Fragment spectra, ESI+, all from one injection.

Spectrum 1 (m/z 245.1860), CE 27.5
(86.0970 m/z, 1000) C5H12N+ loss of C7H13NO3
(82.0658 m/z, 156) C5H8N+ loss of C7H17NO3
(69.0707 m/z, 107) C5H9+ loss of C7H16N2O3
Which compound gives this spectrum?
Tentatively H-Leu-Ile-OH, CCC(C)C(NC(=O)C(N)CC(C)C)C(=O)O or a related isomer (C12H24N2O3, [M+H]+).
Structure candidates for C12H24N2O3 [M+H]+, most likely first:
  Isoleucylisoleucine, CCC(C)C(N)C(=O)NC(C(=O)O)C(C)CC (0.06)
  Leucylleucine, CC(C)CC(N)C(=O)NC(CC(C)C)C(=O)O (0.05)
  H-Leu-Ile-OH, CCC(C)C(NC(=O)C(N)CC(C)C)C(=O)O (0.05)
  H-Ile-Leu-OH, CCC(C)C(N)C(=O)NC(CC(C)C)C(=O)O (0.04)
  something else (0.80)

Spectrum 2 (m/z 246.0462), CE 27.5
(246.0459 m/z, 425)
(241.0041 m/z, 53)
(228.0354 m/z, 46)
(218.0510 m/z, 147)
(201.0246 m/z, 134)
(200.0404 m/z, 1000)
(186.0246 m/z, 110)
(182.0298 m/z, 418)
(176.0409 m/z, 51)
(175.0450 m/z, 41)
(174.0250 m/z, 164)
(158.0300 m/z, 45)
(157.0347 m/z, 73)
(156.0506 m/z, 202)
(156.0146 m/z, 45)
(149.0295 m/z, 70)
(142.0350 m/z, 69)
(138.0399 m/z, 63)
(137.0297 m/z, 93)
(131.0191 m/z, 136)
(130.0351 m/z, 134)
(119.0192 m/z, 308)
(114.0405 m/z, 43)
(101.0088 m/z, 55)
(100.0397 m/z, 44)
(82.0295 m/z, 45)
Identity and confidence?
Losses from the precursor: CO to 218.0510, CH3NO to 201.0246, CH2O2 to 200.0404, CH2O2 + H2O to 182.0298.

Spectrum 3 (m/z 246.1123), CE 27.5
(246.1124 m/z, 193) precursor
(229.0858 m/z, 89) C14H13O3+ loss of NH3
(228.1018 m/z, 262) C14H14NO2+ loss of H2O
(210.0912 m/z, 56) C14H12NO+ loss of 2 H2O
(191.0342 m/z, 72)
(163.0390 m/z, 466) C9H7O3+ loss of C5H9N
(162.0550 m/z, 131) C9H8NO2+ loss of C5H8O
(145.0284 m/z, 139) C9H5O2+ loss of C5H11NO
(135.0441 m/z, 149) C8H7O2+ loss of C6H9NO
(117.0337 m/z, 117) C8H5O+ loss of C6H11NO2
(98.9758 m/z, 55)
(89.0390 m/z, 81) C7H5+ loss of C7H11NO3
(85.0892 m/z, 493)
(85.0290 m/z, 65) C4H5O2+ loss of C10H11NO
(84.0814 m/z, 1000) C5H10N+ loss of C9H6O3
(71.0499 m/z, 59) C4H7O+ loss of C10H9NO2
(70.0659 m/z, 587) C4H8N+ loss of C10H8O3
(67.0550 m/z, 123) C5H7+ loss of C9H9NO3
(57.0708 m/z, 45) C4H9+ loss of C10H7NO3
Which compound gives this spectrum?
Best ion formula, uncertain: C14H16NO3+.

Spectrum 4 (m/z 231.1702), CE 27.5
(231.1703 m/z, 256) precursor
(214.1437 m/z, 533) C11H20NO3+ loss of NH3
(185.1649 m/z, 182) C10H21N2O+ loss of CH2O2
(130.0500 m/z, 615) C5H8NO3+ loss of C6H15N
(127.0394 m/z, 45) C6H7O3+ loss of C5H16N2
(102.1281 m/z, 681) C6H16N+ loss of C5H7NO3
(102.0554 m/z, 80) C4H8NO2+ loss of C7H15NO
(97.0289 m/z, 48) C5H5O2+ loss of C6H18N2O
(86.0971 m/z, 112) C5H12N+ loss of C6H11NO3
(85.1018 m/z, 176) C6H13+ loss of C5H10N2O3
(85.0290 m/z, 152) C4H5O2+ loss of C7H18N2O
(84.0450 m/z, 1000) C4H6NO+ loss of C7H17NO2
(81.0341 m/z, 93) C5H5O+ loss of C6H18N2O2
(69.0343 m/z, 184) C4H5O+ loss of C7H18N2O2
(56.0503 m/z, 45) C3H6N+ loss of C8H17NO3
Best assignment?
[M+H]+ of C11H22N2O3; best candidate, uncertain: 2-amino-5-(hexylamino)-5-oxopentanoic acid, CCCCCCNC(=O)CCC(N)C(=O)O. Class: Carboxylic acids and derivatives.
Structure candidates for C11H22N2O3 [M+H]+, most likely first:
  2-amino-5-(hexylamino)-5-oxopentanoic acid, CCCCCCNC(=O)CCC(N)C(=O)O (0.54)
  something else (0.46)

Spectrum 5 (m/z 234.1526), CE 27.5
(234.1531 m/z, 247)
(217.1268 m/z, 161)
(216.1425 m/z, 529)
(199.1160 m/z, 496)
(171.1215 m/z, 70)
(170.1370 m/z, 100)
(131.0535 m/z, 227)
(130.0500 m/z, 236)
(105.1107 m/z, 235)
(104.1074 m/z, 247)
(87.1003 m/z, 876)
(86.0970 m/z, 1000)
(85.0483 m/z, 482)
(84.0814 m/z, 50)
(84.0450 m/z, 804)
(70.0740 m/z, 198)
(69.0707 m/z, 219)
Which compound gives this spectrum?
Losses from the precursor: NH3 to 217.1268, H2O to 216.1425, H2O + NH3 to 199.1160, C5H7NO3 to 105.1107. Small ions: 104.1074 C5H14NO+. Commonly read as 104.1074 (choline), though other structures fit.

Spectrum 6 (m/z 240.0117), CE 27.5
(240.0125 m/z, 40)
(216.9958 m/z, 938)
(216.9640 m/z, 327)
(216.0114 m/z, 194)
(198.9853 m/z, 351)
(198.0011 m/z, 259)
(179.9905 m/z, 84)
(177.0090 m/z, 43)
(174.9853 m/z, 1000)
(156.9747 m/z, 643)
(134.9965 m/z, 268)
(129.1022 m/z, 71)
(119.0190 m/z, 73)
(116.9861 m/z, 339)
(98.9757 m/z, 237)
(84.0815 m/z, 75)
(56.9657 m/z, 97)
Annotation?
Reads as inorganic or metal-containing ion.

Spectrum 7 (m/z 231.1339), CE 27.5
(231.1339 m/z, 327) precursor
(214.1073 m/z, 326) C10H16NO4+ loss of NH3
(213.1233 m/z, 190) C10H17N2O3+ loss of H2O
(196.0970 m/z, 131) C10H14NO3+ loss of H2O + NH3
(185.1285 m/z, 89) C9H17N2O2+ loss of CH2O2
(167.1180 m/z, 350) C9H15N2O+ loss of CH2O2 + H2O
(150.0914 m/z, 99) C9H12NO+ loss of CH7NO3
(146.0448 m/z, 260) C5H8NO4+ loss of C5H11N
(145.0608 m/z, 72) C5H9N2O3+ loss of C5H10O
(139.1230 m/z, 40) C8H15N2+ loss of C2H4O4
(122.0966 m/z, 74) C8H12N+ loss of C2H7NO4
(118.0501 m/z, 104) C4H8NO3+ loss of C6H11NO
(100.0399 m/z, 61) C4H6NO2+ loss of C6H13NO2
(99.0558 m/z, 133) C4H7N2O+ loss of C6H12O3
(96.0449 m/z, 53) C5H6NO+ loss of C5H13NO3
(86.0970 m/z, 1000) C5H12N+ loss of C5H7NO4
(84.0814 m/z, 177) C5H10N+ loss of C5H9NO4
(84.0450 m/z, 43) C4H6NO+ loss of C6H13NO3
(82.0294 m/z, 106) C4H4NO+ loss of C6H15NO3
(74.0244 m/z, 266) C2H4NO2+ loss of C8H15NO2
(72.0451 m/z, 49) C3H6NO+ loss of C7H13NO3
(69.0707 m/z, 379) C5H9+ loss of C5H10N2O4
Annotation?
Ion C10H19N2O4+, likely [M+H]+ of C10H18N2O4; structure open.

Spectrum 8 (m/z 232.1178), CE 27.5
(232.1178 m/z, 1000) precursor
(162.0397 m/z, 780) C5H8NO5+ loss of C5H10
(126.0187 m/z, 39) C5H4NO3+ loss of C5H14O2
(116.0347 m/z, 33) C4H6NO3+ loss of C6H12O2
(101.0237 m/z, 43) C4H5O3+ loss of C6H13NO2
(99.0081 m/z, 73) C4H3O3+ loss of C6H15NO2
(98.0241 m/z, 57) C4H4NO2+ loss of C6H14O3
(89.0239 m/z, 154) C3H5O3+ loss of C7H13NO2
(83.0135 m/z, 32) C4H3O2+ loss of C6H15NO3
(74.0244 m/z, 54) C2H4NO2+ loss of C8H14O3
(73.0291 m/z, 53) C3H5O2+ loss of C7H13NO3
(71.0863 m/z, 91) C5H11+ loss of C5H7NO5
(71.0135 m/z, 162) C3H3O2+ loss of C7H15NO3
Best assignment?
Ion C10H18NO5+, likely [M+H]+ of C10H17NO5; structure open.

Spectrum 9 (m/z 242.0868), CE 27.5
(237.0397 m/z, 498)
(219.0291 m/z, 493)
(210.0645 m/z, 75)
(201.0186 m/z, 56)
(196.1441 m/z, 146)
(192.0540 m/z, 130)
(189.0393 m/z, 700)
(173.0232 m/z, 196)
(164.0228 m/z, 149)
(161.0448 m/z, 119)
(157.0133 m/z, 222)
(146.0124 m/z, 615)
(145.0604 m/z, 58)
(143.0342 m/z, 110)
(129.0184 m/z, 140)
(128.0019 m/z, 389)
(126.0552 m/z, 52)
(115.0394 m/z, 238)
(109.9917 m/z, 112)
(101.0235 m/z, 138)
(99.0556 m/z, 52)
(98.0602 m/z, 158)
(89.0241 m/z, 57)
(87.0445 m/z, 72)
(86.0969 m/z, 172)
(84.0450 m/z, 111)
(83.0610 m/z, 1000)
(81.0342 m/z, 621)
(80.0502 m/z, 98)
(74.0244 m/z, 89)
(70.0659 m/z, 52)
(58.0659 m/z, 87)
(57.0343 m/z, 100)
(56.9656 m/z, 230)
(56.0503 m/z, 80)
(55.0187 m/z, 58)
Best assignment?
Small ions: 126.0552 C6H8NO2+, 115.0394 C5H7O3+, 99.0556 C4H7N2O+, 87.0445 C4H7O2+, 86.0969 C5H12N+. Commonly read as 86.0969 (leucine or isoleucine immonium), though other structures fit.

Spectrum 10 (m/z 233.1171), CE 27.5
(233.1167 m/z, 589) precursor
(215.1065 m/z, 720) C14H15O2+ loss of H2O
(205.1220 m/z, 179) C13H17O2+ loss of CO
(197.0960 m/z, 157) C14H13O+ loss of 2 H2O
(191.0338 m/z, 1000)
(187.1118 m/z, 857) C13H15O+ loss of CH2O2
(173.0961 m/z, 798) C12H13O+ loss of C2H4O2
(169.1337 m/z, 136)
(169.1012 m/z, 230) C13H13+ loss of CH2O2 + H2O
(163.1122 m/z, 189) C11H15O+ loss of C3H2O2
(159.1168 m/z, 542) C12H15+ loss of C2H2O3
(159.0804 m/z, 130) C11H11O+ loss of C3H6O2
(158.0725 m/z, 129) C11H10O+•
(147.1168 m/z, 142) C11H15+ loss of C3H2O3
(145.1011 m/z, 876) C11H13+ loss of C3H4O3
(145.0647 m/z, 287) C10H9O+ loss of C4H8O2
(133.1013 m/z, 187) C10H13+ loss of C4H4O3
(131.0856 m/z, 404) C10H11+ loss of C4H6O3
(129.0700 m/z, 173) C10H9+ loss of C4H8O3
(121.0649 m/z, 236) C8H9O+ loss of C6H8O2
(119.0857 m/z, 294) C9H11+ loss of C5H6O3
(119.0493 m/z, 591) C8H7O+ loss of C6H10O2
(117.0700 m/z, 289) C9H9+ loss of C5H8O3
(107.0857 m/z, 193) C8H11+ loss of C6H6O3
(107.0494 m/z, 189) C7H7O+ loss of C7H10O2
(105.0702 m/z, 600) C8H9+ loss of C6H8O3
(99.0443 m/z, 126) C5H7O2+ loss of C9H10O
(97.0653 m/z, 140) C6H9O+ loss of C8H8O2
(95.0862 m/z, 126) C7H11+ loss of C7H6O3
(95.0496 m/z, 204) C6H7O+ loss of C8H10O2
(93.0703 m/z, 329) C7H9+ loss of C7H8O3
(91.0547 m/z, 443) C7H7+ loss of C7H10O3
(81.0704 m/z, 271) C6H9+ loss of C8H8O3
(79.0549 m/z, 279) C6H7+ loss of C8H10O3
(69.0342 m/z, 172) C4H5O+ loss of C10H12O2
(67.0550 m/z, 196) C5H7+ loss of C9H10O3
Best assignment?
Composition C14H17O3+; not identified further.

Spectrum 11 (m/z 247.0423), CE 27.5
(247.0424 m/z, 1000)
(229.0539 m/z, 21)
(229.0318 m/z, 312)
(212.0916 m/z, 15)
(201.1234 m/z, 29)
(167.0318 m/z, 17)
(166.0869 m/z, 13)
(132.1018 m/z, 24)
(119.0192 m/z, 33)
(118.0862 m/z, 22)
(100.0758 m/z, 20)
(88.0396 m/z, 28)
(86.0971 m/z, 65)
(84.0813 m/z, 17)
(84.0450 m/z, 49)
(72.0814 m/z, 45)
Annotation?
Losses from the precursor: H2O to 229.0318. Small ions: 88.0396 C3H6NO2+.

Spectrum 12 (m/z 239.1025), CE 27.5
(163.0391 m/z, 87) C9H7O3+ loss of C2H8N2O
(130.0500 m/z, 195) C5H8NO3+ loss of C6H7NO
(110.0604 m/z, 1000) C6H8NO+ loss of C5H7NO3
(92.0500 m/z, 61) C6H6N+ loss of C5H9NO4
(88.0399 m/z, 59) C3H6NO2+ loss of C8H9NO2
(84.0450 m/z, 532) C4H6NO+ loss of C7H9NO3
(82.0657 m/z, 99) C5H8N+ loss of C6H7NO4
(67.0550 m/z, 45) C5H7+ loss of C6H8N2O4
(56.9656 m/z, 42)
What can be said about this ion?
Tentatively 2-amino-5-(2-hydroxyanilino)-5-oxopentanoic acid, NC(CCC(=O)Nc1ccccc1O)C(=O)O or a related isomer (C11H14N2O4, [M+H]+). Class: Carboxylic acids and derivatives.
Structure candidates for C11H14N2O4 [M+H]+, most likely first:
  2-amino-5-(2-hydroxyanilino)-5-oxopentanoic acid, NC(CCC(=O)Nc1ccccc1O)C(=O)O (0.40)
  gamma-Glutaminyl-4-hydroxybenzene, NC(CCC(=O)Nc1ccc(O)cc1)C(=O)O (0.03)
  something else (0.57)

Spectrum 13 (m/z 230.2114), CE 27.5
(230.2117 m/z, 100) precursor
(212.2010 m/z, 245) C13H26NO+ loss of H2O
(195.1744 m/z, 348) C13H23O+ loss of H2O + NH3
(177.1637 m/z, 825) C13H21+ loss of 2 H2O + NH3
(177.0064 m/z, 102)
(170.0726 m/z, 100)
(139.1117 m/z, 158)
(135.1168 m/z, 326) C10H15+ loss of C3H13NO2
(134.9964 m/z, 110)
(125.0959 m/z, 155) C8H13O+ loss of C5H15NO
(121.1014 m/z, 419) C9H13+ loss of C4H15NO2
(116.9865 m/z, 156)
(114.0916 m/z, 92) C6H12NO+ loss of C7H16O
(111.1171 m/z, 181) C8H15+ loss of C5H13NO2
(111.0808 m/z, 218) C7H11O+ loss of C6H17NO
(109.1015 m/z, 177) C8H13+ loss of C5H15NO2
(107.0860 m/z, 251) C8H11+ loss of C5H17NO2
(98.9757 m/z, 175)
(97.1017 m/z, 550) C7H13+ loss of C6H15NO2
(97.0652 m/z, 277) C6H9O+ loss of C7H19NO
(95.0861 m/z, 493) C7H11+ loss of C6H17NO2
(93.0704 m/z, 342) C7H9+ loss of C6H19NO2
(86.0606 m/z, 168) C4H8NO+ loss of C9H20O
(85.1016 m/z, 90) C6H13+ loss of C7H15NO2
(83.0862 m/z, 593) C6H11+ loss of C7H17NO2
(83.0497 m/z, 99) C5H7O+ loss of C8H21NO
(81.0705 m/z, 447) C6H9+ loss of C7H19NO2
(81.0342 m/z, 150) C5H5O+ loss of C8H23NO
(79.0549 m/z, 238) C6H7+ loss of C7H21NO2
(71.0863 m/z, 301) C5H11+ loss of C8H17NO2
(69.0707 m/z, 1000) C5H9+ loss of C8H19NO2
(69.0342 m/z, 293) C4H5O+ loss of C9H23NO
(67.0550 m/z, 271) C5H7+ loss of C8H21NO2
(57.0707 m/z, 493) C4H9+ loss of C9H19NO2
(56.9656 m/z, 140)
(55.0551 m/z, 734) C4H7+ loss of C9H21NO2
Best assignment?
Ion C13H28NO2+, likely [M+H]+ of C13H27NO2; structure open.
Structure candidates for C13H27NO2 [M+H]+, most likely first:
  NC(=O)CCCCCCCCCCCCO (in silico) (0.07)
  13-amino-tridecanoic acid, NCCCCCCCCCCCCC(=O)O (0.05)
  12-aminotridecanoic acid, CC(N)CCCCCCCCCCC(=O)O (0.05)
  something else (0.83)

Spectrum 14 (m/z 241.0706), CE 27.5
(241.0705 m/z, 1000) precursor
(223.1053 m/z, 434)
(181.0495 m/z, 92) C9H9O4+ loss of C2H4O2
(179.0703 m/z, 263) C10H11O3+ loss of CH2O3
(168.0268 m/z, 232)
(167.0702 m/z, 114) C9H11O3+ loss of C2H2O3
(163.0392 m/z, 89) C9H7O3+ loss of C2H6O3
(161.0600 m/z, 126) C10H9O2+ loss of CH4O4
(151.0756 m/z, 97) C9H11O2+ loss of C2H2O4
(149.0597 m/z, 78) C9H9O2+ loss of C2H4O4
(133.0650 m/z, 313) C9H9O+ loss of C2H4O5
(125.0600 m/z, 74) C7H9O2+ loss of C4H4O4
(123.0806 m/z, 112) C8H11O+ loss of C3H2O5
(123.0442 m/z, 222) C7H7O2+ loss of C4H6O4
(121.0649 m/z, 99) C8H9O+ loss of C3H4O5
(111.0444 m/z, 536) C6H7O2+ loss of C5H6O4
(109.0654 m/z, 85) C7H9O+ loss of C4H4O5
(107.0497 m/z, 131) C7H7O+ loss of C4H6O5
(105.0703 m/z, 630) C8H9+ loss of C3H4O6
(103.0548 m/z, 105) C8H7+ loss of C3H6O6
(97.0652 m/z, 166) C6H9O+ loss of C5H4O5
(95.0862 m/z, 96) C7H11+ loss of C4H2O6
(95.0497 m/z, 389) C6H7O+ loss of C5H6O5
(93.0704 m/z, 117) C7H9+ loss of C4H4O6
(91.0548 m/z, 184) C7H7+ loss of C4H6O6
(85.0289 m/z, 74) C4H5O2+ loss of C7H8O4
(83.0498 m/z, 737) C5H7O+ loss of C6H6O5
(81.0704 m/z, 73) C6H9+ loss of C5H4O6
(81.0343 m/z, 99) C5H5O+ loss of C6H8O5
(79.0549 m/z, 383) C6H7+ loss of C5H6O6
(69.0343 m/z, 109) C4H5O+ loss of C7H8O5
(67.0550 m/z, 489) C5H7+ loss of C6H6O6
(65.0394 m/z, 100) C5H5+ loss of C6H8O6
(55.0551 m/z, 235) C4H7+ loss of C7H6O6
(55.0187 m/z, 136) C3H3O+ loss of C8H10O5
(53.0394 m/z, 88) C4H5+ loss of C7H8O6
Best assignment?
Ion C11H13O6+, likely [M+H]+ of C11H12O6; structure open.

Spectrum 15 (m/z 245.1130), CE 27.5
(130.0501 m/z, 50) C5H8NO3+ loss of C5H9NO2
(100.0761 m/z, 194) C5H10NO+ loss of C5H7NO4
(82.0658 m/z, 1000) C5H8N+ loss of C5H9NO5
(80.0501 m/z, 47) C5H6N+ loss of C5H11NO5
(74.0244 m/z, 108) C2H4NO2+ loss of C8H13NO3
(67.0424 m/z, 131)
Which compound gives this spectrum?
Ion C10H17N2O5+, likely [M+H]+ of C10H16N2O5; structure open.
Structure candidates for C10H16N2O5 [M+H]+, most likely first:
  Pinnatanine, C=CC(=CNC(=O)C(O)CC(N)C(=O)O)CO (0.47)
  something else (0.53)

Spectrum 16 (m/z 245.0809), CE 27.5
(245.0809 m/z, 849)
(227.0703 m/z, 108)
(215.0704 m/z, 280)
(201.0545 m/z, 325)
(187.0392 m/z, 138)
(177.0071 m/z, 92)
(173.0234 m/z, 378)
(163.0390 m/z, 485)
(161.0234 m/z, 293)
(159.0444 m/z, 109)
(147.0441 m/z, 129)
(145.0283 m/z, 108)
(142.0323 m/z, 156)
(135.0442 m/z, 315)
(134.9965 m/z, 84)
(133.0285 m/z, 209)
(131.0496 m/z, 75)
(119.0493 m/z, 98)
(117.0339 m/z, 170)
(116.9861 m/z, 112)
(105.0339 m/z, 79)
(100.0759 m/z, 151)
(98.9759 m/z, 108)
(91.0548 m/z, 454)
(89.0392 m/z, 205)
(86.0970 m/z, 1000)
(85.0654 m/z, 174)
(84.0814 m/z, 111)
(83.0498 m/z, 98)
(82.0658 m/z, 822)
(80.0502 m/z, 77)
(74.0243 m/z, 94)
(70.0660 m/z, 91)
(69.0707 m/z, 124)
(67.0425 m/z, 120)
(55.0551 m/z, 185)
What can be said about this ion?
Losses from the precursor: H2O to 227.0703, CH2O to 215.0704. Small ions: 100.0759 C5H10NO+.

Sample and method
Source given for the study: Hemerocallis fulva
Acquired on: Q Exactive
Title: Reference metabolome of Hemerocallis fulva, several tissues, redundant spectra removed
